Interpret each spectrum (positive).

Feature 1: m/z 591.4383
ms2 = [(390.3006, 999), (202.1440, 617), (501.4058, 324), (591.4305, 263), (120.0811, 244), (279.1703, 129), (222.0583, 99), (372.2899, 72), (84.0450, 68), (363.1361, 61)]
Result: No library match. Ranked ion formulas (unconfirmed): C34H59N2O6+ (score 0.62, explains 85%). Assuming C34H59N2O6+: main product ions: 501.4058 C31H53N2O3+, 390.3006 C24H40NO3+, 372.2899 C24H38NO2+, 279.1703 C15H23N2O3+, 202.1440 C10H20NO3+, 120.0811 C8H10N+, 84.0450 C4H6NO+. Eluted at 7.5 min.

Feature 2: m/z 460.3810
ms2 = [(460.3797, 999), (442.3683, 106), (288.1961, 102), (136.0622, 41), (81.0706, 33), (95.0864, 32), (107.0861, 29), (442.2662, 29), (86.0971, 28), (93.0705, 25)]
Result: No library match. Formula: undetermined. Small ions: 107.0861 C8H11+, 95.0864 C7H11+, 93.0705 C7H9+, 86.0971 C5H12N+, 81.0706 C6H9+. Eluted at 7.0 min.

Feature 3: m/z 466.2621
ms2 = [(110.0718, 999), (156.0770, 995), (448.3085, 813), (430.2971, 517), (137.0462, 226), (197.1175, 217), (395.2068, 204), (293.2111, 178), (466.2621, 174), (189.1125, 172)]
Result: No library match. Formula: undetermined. Small ions: 156.0770 C6H10N3O2+. Eluted at 6.2 min.

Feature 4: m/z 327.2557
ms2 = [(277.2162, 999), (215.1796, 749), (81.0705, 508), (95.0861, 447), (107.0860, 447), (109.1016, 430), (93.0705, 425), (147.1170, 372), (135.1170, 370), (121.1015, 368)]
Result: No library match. Formula: undetermined. Small ions: 135.1170 C10H15+, 121.1015 C9H13+, 109.1016 C8H13+, 107.0860 C8H11+, 95.0861 C7H11+, 93.0705 C7H9+, 81.0705 C6H9+. Eluted at 7.5 min.

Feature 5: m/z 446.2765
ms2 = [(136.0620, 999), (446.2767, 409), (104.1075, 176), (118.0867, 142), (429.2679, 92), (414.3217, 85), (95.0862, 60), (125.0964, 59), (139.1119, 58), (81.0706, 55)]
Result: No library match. Formula: undetermined. Small ions: 118.0867 C5H12NO2+, 104.1075 C5H14NO+, 95.0862 C7H11+, 81.0706 C6H9+. Eluted at 7.0 min.

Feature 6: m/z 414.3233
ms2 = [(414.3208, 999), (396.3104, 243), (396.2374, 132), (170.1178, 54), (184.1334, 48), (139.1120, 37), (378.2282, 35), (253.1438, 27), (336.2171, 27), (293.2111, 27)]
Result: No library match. Formula: undetermined. Eluted at 6.2 min.

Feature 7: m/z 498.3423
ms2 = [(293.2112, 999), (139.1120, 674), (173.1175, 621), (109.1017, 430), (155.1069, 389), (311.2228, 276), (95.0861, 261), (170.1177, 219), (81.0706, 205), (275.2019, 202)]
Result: Tentative composition C27H48NO7+. Eluted at 7.5 min.
Assigned peaks: 81.0706: C6H9+; 95.0861: C7H11+; 109.1017: C8H13+; 139.1120: C9H15O+; 155.1069: C9H15O2+; 170.1177: C9H16NO2+; 173.1175: C9H17O3+; 275.2019: C18H27O2+; 293.2112: C18H29O3+; 311.2228: C18H31O4+

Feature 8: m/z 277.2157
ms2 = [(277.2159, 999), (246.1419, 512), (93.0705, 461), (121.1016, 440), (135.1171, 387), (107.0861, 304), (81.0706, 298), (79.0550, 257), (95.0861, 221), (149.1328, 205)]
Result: Ion formula C18H29O2+; adduct and structure open. Likely class: Fatty Acyls. Eluted at 6.0 min.
Assigned peaks: 79.0550: C6H7+; 81.0706: C6H9+; 93.0705: C7H9+; 95.0861: C7H11+; 107.0861: C8H11+; 121.1016: C9H13+; 135.1171: C10H15+; 149.1328: C11H17+; 277.2159: C18H29O2+ (precursor)

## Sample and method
Organism: Mus musculus
Mass spectrometer: Q Exactive
Preparation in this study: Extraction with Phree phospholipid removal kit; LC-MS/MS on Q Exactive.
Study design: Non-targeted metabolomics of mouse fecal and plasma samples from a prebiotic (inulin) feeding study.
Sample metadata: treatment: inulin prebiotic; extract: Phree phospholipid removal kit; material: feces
Project: Plasma and Fecal Samples
Tags: metabolomics, plasma
Accession: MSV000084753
